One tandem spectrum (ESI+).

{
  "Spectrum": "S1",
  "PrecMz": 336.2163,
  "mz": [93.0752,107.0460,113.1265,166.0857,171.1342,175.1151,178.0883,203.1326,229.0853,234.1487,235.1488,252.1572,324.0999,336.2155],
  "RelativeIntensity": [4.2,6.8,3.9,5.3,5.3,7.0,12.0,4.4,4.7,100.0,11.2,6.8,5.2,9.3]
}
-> Ion C19H30NO4+, likely [M+H]+ of C19H29NO4; structure open. A better scan would help confirm this. Confidence 0.76. Elutes at 8.3 min.
Peak formulas, by exact mass: 166.0857 C9H12NO2+ loss of C10H18O2 | 234.1487 C14H20NO2+ loss of C5H10O2 | 235.1488 C18H19+ loss of CH11NO4 | 336.2155 precursor
Structure candidates for C19H29NO4 [M+H]+, most likely first: 13% CC(C)CC(NC(Cc1ccccc1)C(=O)OC(C)(C)C)C(=O)O | 87% none of these

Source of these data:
Species: Citrus sinensis
MS platform: maXis 4G
Preparation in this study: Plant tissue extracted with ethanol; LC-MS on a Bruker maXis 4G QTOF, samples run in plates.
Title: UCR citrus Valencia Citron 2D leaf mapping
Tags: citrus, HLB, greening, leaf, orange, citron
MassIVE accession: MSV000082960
